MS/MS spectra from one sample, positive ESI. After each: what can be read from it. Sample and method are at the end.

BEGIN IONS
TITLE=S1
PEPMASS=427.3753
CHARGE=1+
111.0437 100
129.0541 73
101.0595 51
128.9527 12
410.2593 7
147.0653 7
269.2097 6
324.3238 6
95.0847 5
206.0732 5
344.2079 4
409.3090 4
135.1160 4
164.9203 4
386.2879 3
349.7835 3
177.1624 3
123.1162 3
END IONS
C26H51O4+; most likely C26H50O4 as [M+H]+. No structure assigned. Class: Fatty Acyls. Confidence 0.97. Elutes at 29.0 min.
Structure candidates for C26H50O4 [M+H]+, most likely first: bis(8-methylnonyl) hexanedioate, CC(C)CCCCCCCOC(=O)CCCCC(=O)OCCCCCCCC(C)C 21%; didecyl hexanedioate, CCCCCCCCCCOC(=O)CCCCC(=O)OCCCCCCCCCC 8%; bis(5-methyl-2-propan-2-ylhexyl) hexanedioate, CC(C)CCC(COC(=O)CCCCC(=O)OCC(CCC(C)C)C(C)C)C(C)C 3%; something else 68%
Peaks: 269.2097 C16H29O3+; 147.0653 C6H11O4+; 129.0541 C6H9O3+; 111.0437 C6H7O2+; 101.0595 C5H9O2+; 95.0847 C7H11+

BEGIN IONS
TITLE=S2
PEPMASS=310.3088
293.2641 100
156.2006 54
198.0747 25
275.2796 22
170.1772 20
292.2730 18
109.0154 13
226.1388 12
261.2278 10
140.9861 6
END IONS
Tentative composition C20H40NO+. A better scan would help confirm this. Elutes at 29.0 min.

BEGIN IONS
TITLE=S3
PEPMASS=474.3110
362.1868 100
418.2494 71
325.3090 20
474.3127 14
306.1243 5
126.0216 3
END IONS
Tentative composition C28H45NO3P+. Class: Benzene and substituted derivatives. A better scan would help confirm this. Confidence 0.71. Elutes at 29.1 min.
Structure candidates for C28H44NO3P [M+H]+, most likely first: CC(C)(C)c1ccc(OP(N)(=O)Oc2ccc(C(C)(C)C)cc2C(C)(C)C)c(C(C)(C)C)c1 (in silico) 11%; something else 89%
Peaks: 474.3127 C28H45NO3P+ (precursor); 418.2494 C24H37NO3P+; 362.1868 C20H29NO3P+; 306.1243 C16H21NO3P+

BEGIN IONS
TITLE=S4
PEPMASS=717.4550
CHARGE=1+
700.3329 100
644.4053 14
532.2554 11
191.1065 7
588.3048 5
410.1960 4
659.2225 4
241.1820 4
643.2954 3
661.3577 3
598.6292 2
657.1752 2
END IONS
Tentative composition C42H61N4O6+. A better scan would help confirm this. Much of the strong signal is not assigned to this ion. Elutes at 29.2 min.

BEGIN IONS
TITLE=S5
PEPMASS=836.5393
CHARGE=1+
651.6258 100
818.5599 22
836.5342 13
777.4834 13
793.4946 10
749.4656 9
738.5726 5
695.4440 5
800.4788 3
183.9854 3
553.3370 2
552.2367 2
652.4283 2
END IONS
Ion formula C46H79NO10P+; adduct and structure open. A better scan would help confirm this. Much of the strong signal is not assigned to this ion. Elutes at 29.3 min.

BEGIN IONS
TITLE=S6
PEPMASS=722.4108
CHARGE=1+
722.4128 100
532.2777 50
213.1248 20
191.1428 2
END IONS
Tentatively Antioxidant TH-1790, Cc1cc(C(C)(C)C)c(O)c(C)c1Cn1c(=O)n(Cc2c(C)cc(C(C)(C)C)c(O)c2C)c(=O)n(Cc2c(C)cc(C(C)(C)C)c(O)c2C)c1=O (C42H57N3O6, [M+Na]+). Class: Benzene and substituted derivatives. Confidence 0.57. Elutes at 29.3 min.
Structure candidates for C42H57N3O6 [M+Na]+, most likely first: Antioxidant TH-1790, Cc1cc(C(C)(C)C)c(O)c(C)c1Cn1c(=O)n(Cc2c(C)cc(C(C)(C)C)c(O)c2C)c(=O)n(Cc2c(C)cc(C(C)(C)C)c(O)c2C)c1=O 57%; CCc1cc(Cn2c(=O)n(Cc3cc(CC)c(O)c(C(C)(C)C)c3)c(=O)n(Cc3cc(CC)c(O)c(C(C)(C)C)c3)c2=O)cc(C(C)(C)C)c1O 4%; CC(C)c1cc(Cn2c(=O)n(Cc3cc(C(C)C)c(O)c(C(C)C)c3)c(=O)n(Cc3cc(C(C)C)c(O)c(C(C)C)c3)c2=O)cc(C(C)C)c1O 4%; something else 35%
Peaks: 722.4128 C42H57N3NaO6+ (precursor); 213.1248 C13H18NaO+; 191.1428 C13H19O+

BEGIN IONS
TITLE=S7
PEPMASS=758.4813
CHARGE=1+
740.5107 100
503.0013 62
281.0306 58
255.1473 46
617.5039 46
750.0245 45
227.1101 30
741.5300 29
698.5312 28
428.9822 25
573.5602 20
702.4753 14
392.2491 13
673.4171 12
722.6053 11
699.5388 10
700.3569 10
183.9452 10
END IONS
Tentative composition C44H64N5O6+. Another ion of the same compound would help confirm this. Much of the strong signal is not assigned to this ion. Elutes at 29.4 min.

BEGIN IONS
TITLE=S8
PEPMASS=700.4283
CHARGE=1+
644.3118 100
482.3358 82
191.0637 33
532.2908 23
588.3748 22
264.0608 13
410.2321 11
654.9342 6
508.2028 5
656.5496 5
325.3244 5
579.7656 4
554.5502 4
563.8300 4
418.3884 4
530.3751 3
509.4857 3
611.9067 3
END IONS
Tentative composition C42H58N3O6+. Another ion of the same compound would help confirm this. Elutes at 29.4 min.

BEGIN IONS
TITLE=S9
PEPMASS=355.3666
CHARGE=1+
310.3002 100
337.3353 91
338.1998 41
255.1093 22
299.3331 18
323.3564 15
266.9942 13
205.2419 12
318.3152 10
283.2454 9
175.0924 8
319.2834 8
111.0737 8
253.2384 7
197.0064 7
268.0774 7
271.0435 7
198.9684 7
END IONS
Reads as siloxane background ion. A better scan would help confirm this. Confidence 0.93. Elutes at 29.5 min.

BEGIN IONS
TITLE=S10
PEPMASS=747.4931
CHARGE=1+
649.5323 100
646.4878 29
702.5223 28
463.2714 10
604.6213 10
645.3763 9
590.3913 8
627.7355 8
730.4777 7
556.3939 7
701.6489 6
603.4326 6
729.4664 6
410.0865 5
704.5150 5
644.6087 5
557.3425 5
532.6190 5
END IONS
Tentative composition C41H73NaO8P+. A better scan would help confirm this. Elutes at 29.5 min.

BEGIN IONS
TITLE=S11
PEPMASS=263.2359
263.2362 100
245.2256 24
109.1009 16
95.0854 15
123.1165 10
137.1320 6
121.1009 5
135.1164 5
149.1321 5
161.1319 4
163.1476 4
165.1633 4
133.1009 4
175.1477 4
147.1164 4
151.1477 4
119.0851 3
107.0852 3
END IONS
Ion formula C18H31O+; adduct and structure open. Class: Fatty Acyls. Confidence 1.00. Elutes at 29.5 min.
Peaks: 263.2362 C18H31O+ (precursor); 245.2256 C18H29+; 175.1477 C13H19+; 165.1633 C12H21+; 163.1476 C12H19+; 161.1319 C12H17+; 151.1477 C11H19+; 149.1321 C11H17+; 147.1164 C11H15+; 137.1320 C10H17+; 135.1164 C10H15+; 133.1009 C10H13+; 123.1165 C9H15+; 121.1009 C9H13+; 119.0851 C9H11+; 109.1009 C8H13+; 107.0852 C8H11+; 95.0854 C7H11+

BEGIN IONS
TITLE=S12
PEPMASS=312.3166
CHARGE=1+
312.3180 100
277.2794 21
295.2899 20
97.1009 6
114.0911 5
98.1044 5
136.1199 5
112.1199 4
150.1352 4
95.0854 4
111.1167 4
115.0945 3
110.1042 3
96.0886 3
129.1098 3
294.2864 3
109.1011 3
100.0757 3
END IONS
Mass differences fit NH3 to 295.2899, H2O + NH3 to 277.2794. Low-mass fragments fit 111.1167 C8H15+, 109.1011 C8H13+, 100.0757 C5H10NO+, 97.1009 C7H13+, 95.0854 C7H11+. Elutes at 29.6 min.

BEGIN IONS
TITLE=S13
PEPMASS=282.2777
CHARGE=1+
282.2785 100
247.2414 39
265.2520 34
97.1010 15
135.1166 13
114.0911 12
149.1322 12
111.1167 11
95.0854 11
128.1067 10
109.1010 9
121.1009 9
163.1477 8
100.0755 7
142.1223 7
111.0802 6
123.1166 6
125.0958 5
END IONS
Tentatively the lipid FA 18:1 amide (C18H35NO, [M+H]+). Confidence 0.53. Elutes at 29.7 min.
Peaks: 282.2785 C18H36NO+ (precursor); 265.2520 C18H33O+; 247.2414 C18H31+; 149.1322 C11H17+; 142.1223 C8H16NO+; 135.1166 C10H15+; 128.1067 C7H14NO+; 125.0958 C8H13O+; 123.1166 C9H15+; 121.1009 C9H13+; 114.0911 C6H12NO+; 111.1167 C8H15+; 111.0802 C7H11O+; 109.1010 C8H13+; 100.0755 C5H10NO+; 97.1010 C7H13+; 95.0854 C7H11+

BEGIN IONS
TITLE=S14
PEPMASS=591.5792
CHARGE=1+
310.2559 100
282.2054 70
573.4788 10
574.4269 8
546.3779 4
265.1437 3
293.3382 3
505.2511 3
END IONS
Tentative composition C38H75N2O2+. A better scan would help confirm this. Elutes at 29.8 min.

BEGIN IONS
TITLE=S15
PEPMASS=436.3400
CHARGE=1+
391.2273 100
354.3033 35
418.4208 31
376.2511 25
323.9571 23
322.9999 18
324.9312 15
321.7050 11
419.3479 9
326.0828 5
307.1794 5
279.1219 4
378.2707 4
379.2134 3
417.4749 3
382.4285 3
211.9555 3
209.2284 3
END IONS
Tentative composition C26H46NO4+. Much of the strong signal is not assigned to this ion. Elutes at 29.9 min.

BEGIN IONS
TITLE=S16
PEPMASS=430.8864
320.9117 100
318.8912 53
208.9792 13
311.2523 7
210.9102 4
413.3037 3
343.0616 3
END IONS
Reads as inorganic or metal-containing ion. A better scan would help confirm this. Confidence 0.78. Elutes at 29.9 min.

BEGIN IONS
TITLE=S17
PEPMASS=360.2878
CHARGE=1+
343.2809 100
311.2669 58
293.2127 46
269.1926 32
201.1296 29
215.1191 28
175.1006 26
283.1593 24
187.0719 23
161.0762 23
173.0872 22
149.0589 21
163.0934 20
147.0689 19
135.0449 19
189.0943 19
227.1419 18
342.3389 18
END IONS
Tentative composition C23H38NO2+. A better scan would help confirm this. Much of the strong signal is not assigned to this ion. Elutes at 30.0 min.

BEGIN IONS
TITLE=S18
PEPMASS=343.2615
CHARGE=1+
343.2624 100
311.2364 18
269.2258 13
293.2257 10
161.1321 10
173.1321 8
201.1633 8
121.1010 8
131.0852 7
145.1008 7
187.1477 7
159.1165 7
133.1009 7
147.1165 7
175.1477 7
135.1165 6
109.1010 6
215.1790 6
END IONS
Tentatively the lipid FA 22:6 methyl ester (C23H34O2, [M+H]+). Confidence 0.58. Elutes at 30.0 min.
Peaks: 343.2624 C23H35O2+ (precursor); 311.2364 C22H31O+; 293.2257 C22H29+; 269.2258 C20H29+; 215.1790 C16H23+; 201.1633 C15H21+; 187.1477 C14H19+; 175.1477 C13H19+; 173.1321 C13H17+; 161.1321 C12H17+; 159.1165 C12H15+; 147.1165 C11H15+; 145.1008 C11H13+; 135.1165 C10H15+; 133.1009 C10H13+; 131.0852 C10H11+; 121.1010 C9H13+; 109.1010 C8H13+

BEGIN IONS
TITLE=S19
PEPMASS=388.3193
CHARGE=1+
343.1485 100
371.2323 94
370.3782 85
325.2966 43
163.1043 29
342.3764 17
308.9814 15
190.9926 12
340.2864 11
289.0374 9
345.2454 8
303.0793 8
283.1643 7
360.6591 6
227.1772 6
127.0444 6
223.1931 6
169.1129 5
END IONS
Tentative composition C25H42NO2+. Much of the strong signal is not assigned to this ion. Elutes at 30.1 min.

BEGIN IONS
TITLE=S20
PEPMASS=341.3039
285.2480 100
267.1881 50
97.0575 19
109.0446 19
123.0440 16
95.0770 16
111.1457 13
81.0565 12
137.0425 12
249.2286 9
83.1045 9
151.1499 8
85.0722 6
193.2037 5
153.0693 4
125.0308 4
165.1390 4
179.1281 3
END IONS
Tentative composition C21H41O3+. A better scan would help confirm this. Much of the strong signal is not assigned to this ion. Elutes at 30.1 min.

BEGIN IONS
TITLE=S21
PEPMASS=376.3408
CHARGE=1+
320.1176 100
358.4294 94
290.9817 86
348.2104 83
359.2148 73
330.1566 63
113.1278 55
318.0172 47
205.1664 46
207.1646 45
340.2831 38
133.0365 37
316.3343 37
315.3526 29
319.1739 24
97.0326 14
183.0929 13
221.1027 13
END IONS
Tentative composition C21H46NO4+. A better scan would help confirm this. Elutes at 30.1 min.

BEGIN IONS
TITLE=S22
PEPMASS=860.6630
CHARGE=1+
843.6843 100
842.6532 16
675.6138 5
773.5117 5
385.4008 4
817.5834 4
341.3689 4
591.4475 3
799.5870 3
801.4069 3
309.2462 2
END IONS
Ion formula C44H94NO14+; adduct and structure open. A better scan would help confirm this. Much of the strong signal is not assigned to this ion. Elutes at 30.2 min.

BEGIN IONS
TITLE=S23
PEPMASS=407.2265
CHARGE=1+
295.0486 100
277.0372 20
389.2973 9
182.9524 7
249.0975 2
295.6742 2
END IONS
Ion formula C20H39O4S2+; adduct and structure open. A better scan would help confirm this. Much of the strong signal is not assigned to this ion. Elutes at 30.3 min.

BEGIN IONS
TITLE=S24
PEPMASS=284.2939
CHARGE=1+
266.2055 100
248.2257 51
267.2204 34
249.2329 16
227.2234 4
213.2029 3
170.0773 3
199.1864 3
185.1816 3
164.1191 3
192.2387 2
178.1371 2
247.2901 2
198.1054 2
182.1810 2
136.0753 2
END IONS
Tentative composition C18H38NO+. A better scan would help confirm this. Much of the strong signal is not assigned to this ion. Elutes at 30.3 min.

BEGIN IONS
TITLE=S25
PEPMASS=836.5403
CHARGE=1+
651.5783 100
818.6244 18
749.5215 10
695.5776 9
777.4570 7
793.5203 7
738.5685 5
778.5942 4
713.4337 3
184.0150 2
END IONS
Ion formula C46H79NO10P+; adduct and structure open. A better scan would help confirm this. Elutes at 30.4 min.

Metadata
Organism or sample type: Mus musculus
MS platform: LTQ Orbitrap Velos
This injection: strain: C57BL/6J; treatment: wild-type West Nile virus; time: 4 days; extract: MPLEx chloroform/methanol, lipid phase; method: LC-MS/MS lipidomics, positive mode, C18 150 mm; material: brain cortex
Dataset: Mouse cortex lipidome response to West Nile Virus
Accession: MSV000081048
